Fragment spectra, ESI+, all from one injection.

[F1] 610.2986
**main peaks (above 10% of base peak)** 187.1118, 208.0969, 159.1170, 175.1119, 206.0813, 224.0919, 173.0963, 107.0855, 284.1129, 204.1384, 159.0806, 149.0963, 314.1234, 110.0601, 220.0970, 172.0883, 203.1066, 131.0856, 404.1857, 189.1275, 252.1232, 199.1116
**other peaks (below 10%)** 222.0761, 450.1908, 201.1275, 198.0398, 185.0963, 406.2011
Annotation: By mass alone: 159.1170 C12H15+, 149.0963 C10H13O+, 131.0856 C10H11+, 110.0601 C6H8NO+, 107.0855 C8H11+. No confident formula. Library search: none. Eluted at 3.7 min.

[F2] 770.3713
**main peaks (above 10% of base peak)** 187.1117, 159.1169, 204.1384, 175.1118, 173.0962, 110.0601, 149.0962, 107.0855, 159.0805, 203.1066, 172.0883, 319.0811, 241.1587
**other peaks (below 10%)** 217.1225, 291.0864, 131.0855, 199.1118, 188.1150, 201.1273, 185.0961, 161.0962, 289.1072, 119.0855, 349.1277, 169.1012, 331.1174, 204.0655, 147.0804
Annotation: Best ion formula, uncertain: C36H56N3O15+. This ion alone may not settle the call. Confidence 0.61. Eluted at 3.7 min.
Peak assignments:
- 107.0855: C8H11+
- 110.0601: C6H8NO+
- 119.0855: C9H11+
- 131.0855: C10H11+
- 147.0804: C10H11O+
- 149.0962: C10H13O+
- 159.0805: C11H11O+
- 159.1169: C12H15+
- 161.0962: C11H13O+
- 169.1012: C13H13+
- 172.0883: C12H12O+•
- 173.0962: C12H13O+
- 175.1118: C12H15O+
- 185.0961: C13H13O+
- 187.1117: C13H15O+
- 199.1118: C14H15O+
- 201.1273: C14H17O+
- 203.1066: C13H15O2+
- 204.0655: C11H10NO3+
- 204.1384: C13H18NO+
- 217.1225: C14H17O2+
- 241.1587: C17H21O+
- 289.1072: C16H17O5+
- 291.0864: C15H15O6+
- 319.0811: C16H15O7+
- 331.1174: C18H19O6+
- 349.1277: C18H21O7+

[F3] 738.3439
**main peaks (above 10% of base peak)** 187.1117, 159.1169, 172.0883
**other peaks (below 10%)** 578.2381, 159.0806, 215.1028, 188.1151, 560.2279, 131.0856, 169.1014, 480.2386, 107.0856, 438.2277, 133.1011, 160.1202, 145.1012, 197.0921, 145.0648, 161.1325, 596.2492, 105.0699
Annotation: By mass alone: 169.1014 C13H13+, 159.1169 C12H15+, 131.0856 C10H11+. No confident formula. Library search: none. Eluted at 3.7 min.

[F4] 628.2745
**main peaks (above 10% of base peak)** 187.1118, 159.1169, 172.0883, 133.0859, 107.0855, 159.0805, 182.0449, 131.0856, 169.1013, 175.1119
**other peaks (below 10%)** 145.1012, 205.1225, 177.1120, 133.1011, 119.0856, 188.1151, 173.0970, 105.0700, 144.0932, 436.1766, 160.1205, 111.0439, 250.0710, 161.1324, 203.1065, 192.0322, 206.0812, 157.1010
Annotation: Ranked ion formulas (unconfirmed): C33H42NO11+ 0.52. Assuming C33H42NO11+: assigned ions: 436.1766 C25H26NO6+, 250.0710 C12H12NO5+, 206.0812 C11H12NO3+, 205.1225 C13H17O2+, 203.1065 C13H15O2+, 187.1118 C13H15O+, 182.0449 C8H8NO4+, 177.1120 C8H17O4+, 175.1119 C12H15O+, 173.0970 C12H13O+, 169.1013 C13H13+, 161.1324 C12H17+, 159.1169 C12H15+, 159.0805 C11H11O+, 145.1012 C11H13+, 133.1011 C10H13+, 133.0859 C6H13O3+, 131.0856 C10H11+, 119.0856 C9H11+, 111.0439 C6H7O2+, 107.0855 C8H11+, 105.0700 C8H9+. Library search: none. Eluted at 3.7 min.

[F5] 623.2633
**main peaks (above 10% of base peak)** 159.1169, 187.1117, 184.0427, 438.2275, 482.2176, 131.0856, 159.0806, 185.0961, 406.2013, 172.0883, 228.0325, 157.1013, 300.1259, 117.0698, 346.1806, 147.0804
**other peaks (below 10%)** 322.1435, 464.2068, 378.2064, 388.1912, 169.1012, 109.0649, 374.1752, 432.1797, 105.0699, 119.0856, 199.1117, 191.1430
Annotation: By mass alone: 169.1012 C13H13+, 159.1169 C12H15+, 157.1013 C12H13+, 131.0856 C10H11+, 119.0856 C9H11+, 117.0698 C9H9+, 109.0649 C7H9O+, 105.0699 C8H9+. No confident formula. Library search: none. Eluted at 3.7 min.

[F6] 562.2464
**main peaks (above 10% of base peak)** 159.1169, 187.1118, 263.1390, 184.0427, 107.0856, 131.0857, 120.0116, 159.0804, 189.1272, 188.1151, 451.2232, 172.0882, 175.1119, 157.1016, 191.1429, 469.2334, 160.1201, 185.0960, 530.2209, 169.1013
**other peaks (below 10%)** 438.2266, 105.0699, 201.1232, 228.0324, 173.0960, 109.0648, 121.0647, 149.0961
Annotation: Precursor loses CH4O to 530.2209. By mass alone: 169.1013 C13H13+, 159.1169 C12H15+, 157.1016 C12H13+, 131.0857 C10H11+, 107.0856 C8H11+, 105.0699 C8H9+. No confident formula. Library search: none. Eluted at 3.7 min.

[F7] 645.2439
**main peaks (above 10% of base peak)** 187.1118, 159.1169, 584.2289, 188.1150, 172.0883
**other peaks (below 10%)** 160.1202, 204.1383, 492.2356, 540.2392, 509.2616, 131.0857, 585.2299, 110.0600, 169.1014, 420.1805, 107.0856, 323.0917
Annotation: By mass alone: 159.1169 C12H15+. Ranked ion formulas (unconfirmed): C35H37N2O10+ 0.12. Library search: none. Eluted at 3.7 min.

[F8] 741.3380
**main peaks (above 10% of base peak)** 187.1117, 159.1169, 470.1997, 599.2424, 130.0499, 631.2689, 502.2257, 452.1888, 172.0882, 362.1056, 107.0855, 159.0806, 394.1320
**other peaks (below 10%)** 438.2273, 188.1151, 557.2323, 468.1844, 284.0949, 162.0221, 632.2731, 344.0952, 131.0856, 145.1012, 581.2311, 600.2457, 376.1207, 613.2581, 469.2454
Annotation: Ion C34H53N4O12S+, likely [M+NH4]+ of C34H49N3O12S; structure open. This ion alone may not settle the call. Confidence 0.73. Eluted at 3.7 min.
Peak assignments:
- 107.0855: C8H11+
- 130.0499: C5H8NO3+
- 131.0856: C10H11+
- 145.1012: C11H13+
- 159.0806: C11H11O+
- 159.1169: C12H15+
- 162.0221: C5H8NO3S+
- 172.0882: C12H12O+•
- 187.1117: C13H15O+
- 284.0949: C13H18NO4S+
- 557.2323: C25H37N2O12+
- 599.2424: C31H39N2O8S+
- 613.2581: C32H41N2O8S+
- 631.2689: C32H43N2O9S+

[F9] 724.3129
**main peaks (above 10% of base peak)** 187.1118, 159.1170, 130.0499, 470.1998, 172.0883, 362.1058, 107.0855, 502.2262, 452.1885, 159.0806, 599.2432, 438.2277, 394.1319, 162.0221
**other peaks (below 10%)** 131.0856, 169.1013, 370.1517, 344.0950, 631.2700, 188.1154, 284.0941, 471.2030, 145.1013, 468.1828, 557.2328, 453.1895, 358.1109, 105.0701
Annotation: Ion C34H50N3O12S+, likely [M+H]+ of C34H49N3O12S; structure open. This ion alone may not settle the call. Confidence 0.72. Eluted at 3.7 min.
Peak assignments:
- 105.0701: C8H9+
- 107.0855: C8H11+
- 130.0499: C5H8NO3+
- 131.0856: C10H11+
- 145.1013: C11H13+
- 159.0806: C11H11O+
- 159.1170: C12H15+
- 162.0221: C5H8NO3S+
- 169.1013: C13H13+
- 172.0883: C12H12O+•
- 187.1118: C13H15O+
- 284.0941: C13H18NO4S+
- 599.2432: C31H39N2O8S+
- 631.2700: C32H43N2O9S+ (C2H7NO3 lost)

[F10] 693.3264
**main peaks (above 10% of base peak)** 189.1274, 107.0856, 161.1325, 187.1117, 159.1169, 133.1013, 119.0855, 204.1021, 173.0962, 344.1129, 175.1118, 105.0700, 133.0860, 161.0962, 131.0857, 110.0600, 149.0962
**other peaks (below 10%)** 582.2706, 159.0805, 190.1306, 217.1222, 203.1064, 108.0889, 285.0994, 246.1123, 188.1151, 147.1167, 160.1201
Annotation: By mass alone: 161.1325 C12H17+, 159.1169 C12H15+, 149.0962 C10H13O+, 147.1167 C11H15+, 133.1013 C10H13+, 133.0860 C6H13O3+, 131.0857 C10H11+, 119.0855 C9H11+, 107.0856 C8H11+, 105.0700 C8H9+. No confident formula. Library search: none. Eluted at 3.7 min.

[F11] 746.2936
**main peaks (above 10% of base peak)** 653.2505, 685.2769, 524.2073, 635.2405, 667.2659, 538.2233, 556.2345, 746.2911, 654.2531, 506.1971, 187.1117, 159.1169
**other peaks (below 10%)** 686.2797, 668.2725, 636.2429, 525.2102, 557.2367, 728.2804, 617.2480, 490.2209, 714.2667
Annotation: Ion C34H49N3NaO12S+, likely [M+Na]+ of C34H49N3O12S; structure open. Confidence 0.78. Eluted at 3.7 min.
Peak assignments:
- 159.1169: C12H15+
- 187.1117: C13H15O+
- 667.2659: C33H44N2NaO9S+ (CH5NO3 lost)
- 685.2769: C33H46N2NaO10S+ (CH3NO2 lost)
- 728.2804: C34H47N3NaO11S+ (H2O lost)
- 746.2911: C34H49N3NaO12S+ precursor

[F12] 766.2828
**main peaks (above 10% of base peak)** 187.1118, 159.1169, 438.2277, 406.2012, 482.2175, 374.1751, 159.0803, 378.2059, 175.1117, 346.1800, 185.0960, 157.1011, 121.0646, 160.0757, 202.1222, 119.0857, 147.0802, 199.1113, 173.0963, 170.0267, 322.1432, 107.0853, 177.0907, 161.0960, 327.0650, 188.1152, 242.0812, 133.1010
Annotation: By mass alone: 159.1169 C12H15+, 157.1011 C12H13+, 133.1010 C10H13+, 119.0857 C9H11+, 107.0853 C8H11+. No confident formula. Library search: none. Eluted at 3.7 min.

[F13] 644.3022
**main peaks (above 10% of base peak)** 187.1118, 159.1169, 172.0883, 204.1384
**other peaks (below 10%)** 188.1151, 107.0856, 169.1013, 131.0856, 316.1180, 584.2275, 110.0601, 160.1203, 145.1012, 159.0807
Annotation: By mass alone: 169.1013 C13H13+, 159.1169 C12H15+, 131.0856 C10H11+, 107.0856 C8H11+. Ranked ion formulas (unconfirmed): C29H46N3O13+ 0.13. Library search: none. Eluted at 3.7 min.

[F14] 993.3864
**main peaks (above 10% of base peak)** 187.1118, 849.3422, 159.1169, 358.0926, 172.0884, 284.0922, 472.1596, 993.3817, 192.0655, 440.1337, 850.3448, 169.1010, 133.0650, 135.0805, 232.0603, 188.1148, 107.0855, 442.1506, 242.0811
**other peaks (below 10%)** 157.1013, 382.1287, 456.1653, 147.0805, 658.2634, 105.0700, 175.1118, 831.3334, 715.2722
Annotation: By mass alone: 169.1010 C13H13+, 159.1169 C12H15+, 157.1013 C12H13+, 135.0805 C9H11O+, 107.0855 C8H11+, 105.0700 C8H9+. No confident formula. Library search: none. Eluted at 3.7 min.

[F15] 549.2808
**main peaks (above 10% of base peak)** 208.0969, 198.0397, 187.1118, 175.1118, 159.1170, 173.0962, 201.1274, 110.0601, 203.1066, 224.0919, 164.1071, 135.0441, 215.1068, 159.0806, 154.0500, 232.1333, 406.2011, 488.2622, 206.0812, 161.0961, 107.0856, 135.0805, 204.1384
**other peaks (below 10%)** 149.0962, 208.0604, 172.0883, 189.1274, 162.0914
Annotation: Ion C28H41N2O9+, likely [M+H]+ of C28H40N2O9; structure open. Confidence 0.74. Eluted at 3.7 min.
Candidates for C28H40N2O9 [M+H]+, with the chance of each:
- COC1C=CC=C(C)C(=O)Nc2cc(O)c(O)c(c2O)CC(C)CC(OC)C(O)C(C)C=C(C)C1OC(N)=O, p=0.18
- none of these, p=0.82
Peak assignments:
- 107.0856: C8H11+
- 110.0601: C6H8NO+
- 135.0441: C8H7O2+
- 135.0805: C9H11O+
- 149.0962: C10H13O+
- 154.0500: C7H8NO3+
- 159.0806: C11H11O+
- 159.1170: C12H15+
- 161.0961: C11H13O+
- 162.0914: C10H12NO+
- 164.1071: C10H14NO+
- 173.0962: C12H13O+
- 175.1118: C12H15O+
- 187.1118: C13H15O+
- 189.1274: C13H17O+
- 198.0397: C8H8NO5+
- 201.1274: C14H17O+
- 203.1066: C13H15O2+
- 204.1384: C13H18NO+
- 206.0812: C11H12NO3+
- 208.0604: C10H10NO4+
- 208.0969: C11H14NO3+
- 215.1068: C14H15O2+
- 224.0919: C11H14NO4+
- 232.1333: C14H18NO2+
- 406.2011: C25H28NO4+
- 488.2622: C27H38NO7+ (CH3NO2 lost)

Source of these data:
Species: Streptomyces sp.
Mass spectrometer: Q Exactive
Extract: methanol
Time: 14 days
Material: culture extract
Medium: ISP-2 agar
Method: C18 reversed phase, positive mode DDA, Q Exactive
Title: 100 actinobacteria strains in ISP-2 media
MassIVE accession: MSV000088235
